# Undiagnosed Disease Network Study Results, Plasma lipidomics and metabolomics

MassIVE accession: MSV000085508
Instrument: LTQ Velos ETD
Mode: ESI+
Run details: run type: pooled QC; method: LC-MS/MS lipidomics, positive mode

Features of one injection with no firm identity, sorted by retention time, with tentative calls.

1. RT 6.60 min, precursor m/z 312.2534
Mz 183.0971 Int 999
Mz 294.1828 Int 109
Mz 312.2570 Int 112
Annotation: Ion formula C18H34NO3+; adduct and structure open. A better scan would help confirm this. Some main peaks are unassigned, so the spectrum may be mixed.

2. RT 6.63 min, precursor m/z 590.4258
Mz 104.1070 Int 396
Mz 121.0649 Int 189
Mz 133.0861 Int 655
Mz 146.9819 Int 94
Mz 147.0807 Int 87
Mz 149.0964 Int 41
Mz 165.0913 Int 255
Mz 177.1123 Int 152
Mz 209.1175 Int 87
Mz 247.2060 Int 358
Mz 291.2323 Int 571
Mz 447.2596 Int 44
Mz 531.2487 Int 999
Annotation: Ion formula C31H60NO9+; adduct and structure open. Class: Phenol ethers. Confidence 0.98.
Peaks:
121.0649: C8H9O+
147.0807: C10H11O+
149.0964: C10H13O+
165.0913: C10H13O2+
209.1175: C12H17O3+
247.2060: C17H27O+
291.2323: C19H31O2+
447.2596: C22H39O9+

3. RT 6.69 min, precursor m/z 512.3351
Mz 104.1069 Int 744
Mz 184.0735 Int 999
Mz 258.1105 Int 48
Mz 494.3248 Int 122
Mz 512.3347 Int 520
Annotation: Tentatively the lipid LPC 16:0;O (C24H50NO8P, [M+H]+). Confidence 0.99.
Peaks:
104.1069: C5H14NO+
184.0735: C5H15NO4P+
258.1105: C8H21NO6P+
494.3248: C24H49NO7P+ loss of H2O
512.3347: precursor

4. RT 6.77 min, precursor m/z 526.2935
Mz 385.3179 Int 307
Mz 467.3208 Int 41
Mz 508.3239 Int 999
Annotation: Best ion formula, uncertain: C30H36N7O2+. A better scan would help confirm this.

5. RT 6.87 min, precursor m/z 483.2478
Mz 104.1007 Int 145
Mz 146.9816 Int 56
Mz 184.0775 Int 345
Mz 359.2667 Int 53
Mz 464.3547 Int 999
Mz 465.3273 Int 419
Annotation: Best ion formula, uncertain: C23H41NaO7P+. This ion alone may not settle the call. Some main peaks are unassigned, so the spectrum may be mixed.

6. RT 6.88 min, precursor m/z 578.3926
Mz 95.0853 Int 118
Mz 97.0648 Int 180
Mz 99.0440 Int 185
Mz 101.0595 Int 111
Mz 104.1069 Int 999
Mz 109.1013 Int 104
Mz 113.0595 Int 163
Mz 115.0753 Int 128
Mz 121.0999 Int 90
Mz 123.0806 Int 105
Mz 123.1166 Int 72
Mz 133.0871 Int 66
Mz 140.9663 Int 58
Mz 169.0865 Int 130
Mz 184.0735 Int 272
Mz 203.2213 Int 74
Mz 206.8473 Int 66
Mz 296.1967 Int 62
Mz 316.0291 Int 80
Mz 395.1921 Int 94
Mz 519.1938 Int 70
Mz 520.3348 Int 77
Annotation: Fragments with one fitting formula: 169.0865 C9H13O3+, 123.1166 C9H15+, 123.0806 C8H11O+, 115.0753 C6H11O2+, 109.1013 C8H13+, 104.1069 C5H14NO+, 97.0648 C6H9O+, 95.0853 C7H11+. Possible markers: 104.1069 (choline).

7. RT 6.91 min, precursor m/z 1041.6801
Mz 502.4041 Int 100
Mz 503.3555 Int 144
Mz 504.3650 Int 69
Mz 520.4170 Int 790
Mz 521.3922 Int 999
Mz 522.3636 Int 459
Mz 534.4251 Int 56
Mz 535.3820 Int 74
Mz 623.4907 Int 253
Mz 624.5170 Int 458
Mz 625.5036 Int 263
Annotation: Best ion formula, uncertain: C52H101N2O14P2+. The selected precursor is its M+2 isotope peak.

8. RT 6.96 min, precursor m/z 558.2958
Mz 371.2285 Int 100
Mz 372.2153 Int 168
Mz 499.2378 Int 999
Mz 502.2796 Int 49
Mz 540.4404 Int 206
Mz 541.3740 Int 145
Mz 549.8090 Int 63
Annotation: Ion formula C26H50KNO7P+; adduct and structure open. This ion alone may not settle the call. Some main peaks are unassigned, so the spectrum may be mixed.

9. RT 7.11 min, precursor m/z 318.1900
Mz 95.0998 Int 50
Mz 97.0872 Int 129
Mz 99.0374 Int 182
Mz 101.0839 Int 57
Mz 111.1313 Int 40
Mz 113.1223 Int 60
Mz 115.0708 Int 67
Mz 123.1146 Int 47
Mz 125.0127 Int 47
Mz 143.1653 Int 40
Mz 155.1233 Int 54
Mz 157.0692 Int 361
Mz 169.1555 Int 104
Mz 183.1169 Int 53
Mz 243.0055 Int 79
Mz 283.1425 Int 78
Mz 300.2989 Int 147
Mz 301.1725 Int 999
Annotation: Ion formula C15H28NO6+; adduct and structure open. A better scan would help confirm this. Some main peaks are unassigned, so the spectrum may be mixed.

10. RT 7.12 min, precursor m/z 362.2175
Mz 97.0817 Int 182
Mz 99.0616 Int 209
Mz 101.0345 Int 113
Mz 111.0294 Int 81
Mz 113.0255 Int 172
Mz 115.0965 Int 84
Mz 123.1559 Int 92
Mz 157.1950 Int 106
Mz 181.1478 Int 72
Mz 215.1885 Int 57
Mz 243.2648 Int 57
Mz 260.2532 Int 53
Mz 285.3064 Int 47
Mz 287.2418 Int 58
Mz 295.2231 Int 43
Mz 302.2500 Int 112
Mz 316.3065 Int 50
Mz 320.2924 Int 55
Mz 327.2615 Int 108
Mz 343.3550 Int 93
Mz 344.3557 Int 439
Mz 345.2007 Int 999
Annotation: Ion formula C17H32NO7+; adduct and structure open. A better scan would help confirm this.

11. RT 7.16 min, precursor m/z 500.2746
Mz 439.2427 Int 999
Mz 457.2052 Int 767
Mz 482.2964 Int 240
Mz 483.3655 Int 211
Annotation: Ion formula C23H44NNaO7P+; adduct and structure open. A better scan would help confirm this.

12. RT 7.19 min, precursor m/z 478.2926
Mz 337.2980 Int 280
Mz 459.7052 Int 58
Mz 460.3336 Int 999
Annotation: Ion formula C23H45NO7P+; adduct and structure open. A better scan would help confirm this. Some main peaks are unassigned, so the spectrum may be mixed.

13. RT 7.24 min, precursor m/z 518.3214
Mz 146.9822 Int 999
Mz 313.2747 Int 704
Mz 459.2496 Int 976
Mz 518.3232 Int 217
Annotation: Tentatively the lipid LPC 16:0 (C24H50NO7P, [M+Na]+). Confidence 0.64.
Peaks:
146.9822: C2H5NaO4P+
313.2747: C19H37O3+
459.2496: C21H41NaO7P+ loss of C3H9N
518.3232: precursor

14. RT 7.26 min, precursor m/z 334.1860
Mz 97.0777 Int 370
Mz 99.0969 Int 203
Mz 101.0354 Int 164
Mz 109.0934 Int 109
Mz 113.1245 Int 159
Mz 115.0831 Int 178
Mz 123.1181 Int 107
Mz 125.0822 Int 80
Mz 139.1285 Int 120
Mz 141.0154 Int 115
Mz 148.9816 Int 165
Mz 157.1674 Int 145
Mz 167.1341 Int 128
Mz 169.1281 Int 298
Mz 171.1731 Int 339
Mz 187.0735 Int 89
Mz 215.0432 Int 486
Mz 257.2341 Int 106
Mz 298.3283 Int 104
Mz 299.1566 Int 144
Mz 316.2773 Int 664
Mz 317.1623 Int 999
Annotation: Ion formula C15H28NO7+; adduct and structure open. A better scan would help confirm this.

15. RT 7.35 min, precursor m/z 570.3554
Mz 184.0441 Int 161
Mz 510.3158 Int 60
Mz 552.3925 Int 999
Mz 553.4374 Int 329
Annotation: Ion formula C30H53NO7P+; adduct and structure open. A better scan would help confirm this. Some main peaks are unassigned, so the spectrum may be mixed.

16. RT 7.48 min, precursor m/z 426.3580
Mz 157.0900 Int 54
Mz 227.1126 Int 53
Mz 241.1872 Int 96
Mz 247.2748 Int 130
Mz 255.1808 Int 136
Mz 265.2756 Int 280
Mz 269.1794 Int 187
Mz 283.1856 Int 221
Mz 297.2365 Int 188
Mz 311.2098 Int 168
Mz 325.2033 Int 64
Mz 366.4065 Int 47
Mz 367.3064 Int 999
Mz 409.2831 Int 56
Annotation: Ion formula C25H48NO4+; adduct and structure open. A better scan would help confirm this.

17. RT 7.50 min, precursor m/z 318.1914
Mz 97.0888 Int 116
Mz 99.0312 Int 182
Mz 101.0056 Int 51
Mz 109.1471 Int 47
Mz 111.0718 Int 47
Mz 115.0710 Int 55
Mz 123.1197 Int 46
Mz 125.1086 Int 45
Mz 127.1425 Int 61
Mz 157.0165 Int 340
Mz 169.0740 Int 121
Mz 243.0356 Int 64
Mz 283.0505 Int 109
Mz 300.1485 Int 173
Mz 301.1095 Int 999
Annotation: Ion formula C15H28NO6+; adduct and structure open. A better scan would help confirm this.

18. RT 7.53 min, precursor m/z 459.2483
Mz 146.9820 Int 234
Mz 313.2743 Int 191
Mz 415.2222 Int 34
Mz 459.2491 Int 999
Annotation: [M+Na]+ of C21H41O7P; a weak lead is C=COP(=O)(O)OCC(O)COC(=O)CCCCCCCCCCCCCCC or something close to it. Confidence 0.51.
Ranked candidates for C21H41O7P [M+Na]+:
C=COP(=O)(O)OCC(O)COC(=O)CCCCCCCCCCCCCCC (25%)
CCCCCCCCCCCCCCCC(=O)OCC(O)COP1(=O)OCCO1 (in silico) (10%)
not listed (65%)
Peaks:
146.9820: C2H5NaO4P+
313.2743: C19H37O3+
415.2222: C19H37NaO6P+ loss of C2H4O
459.2491: precursor

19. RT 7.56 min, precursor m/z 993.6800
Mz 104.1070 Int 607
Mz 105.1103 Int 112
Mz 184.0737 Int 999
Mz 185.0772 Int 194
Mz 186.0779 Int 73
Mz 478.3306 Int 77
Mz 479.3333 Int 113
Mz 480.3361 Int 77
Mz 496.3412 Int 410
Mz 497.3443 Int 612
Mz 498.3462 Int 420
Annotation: Best ion formula, uncertain: C48H101N2O14P2+. The selected precursor is its M+2 isotope peak. Confidence 0.77.

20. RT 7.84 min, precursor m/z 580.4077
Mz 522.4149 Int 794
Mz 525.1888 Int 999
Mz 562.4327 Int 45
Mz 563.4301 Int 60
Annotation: Best ion formula, uncertain: C28H59N3O7P+. A better scan would help confirm this. Some main peaks are unassigned, so the spectrum may be mixed.

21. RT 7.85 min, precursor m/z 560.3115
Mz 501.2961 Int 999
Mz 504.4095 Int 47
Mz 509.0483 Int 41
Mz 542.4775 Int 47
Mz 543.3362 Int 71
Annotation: Probably LPC 18:1, C26H52NO7P, as [M+K]+. A better scan would help confirm this. Confidence 0.87.

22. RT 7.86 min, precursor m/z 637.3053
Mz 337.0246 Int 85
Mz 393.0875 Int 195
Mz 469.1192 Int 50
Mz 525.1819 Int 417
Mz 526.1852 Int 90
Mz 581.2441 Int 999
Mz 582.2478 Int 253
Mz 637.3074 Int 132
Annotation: Best ion formula, uncertain: C33H51O8P2+. Confidence 0.58.
Ranked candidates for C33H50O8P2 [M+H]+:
CC(C)(C)c1ccc(OP2(=O)OCC3(CO2)COP(=O)(Oc2ccc(C(C)(C)C)cc2C(C)(C)C)OC3)c(C(C)(C)C)c1 (47%)
not listed (53%)
Peaks:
393.0875: C15H23O8P2+
469.1192: C21H27O8P2+
525.1819: C25H35O8P2+
581.2441: C29H43O8P2+ loss of C4H8
637.3074: precursor
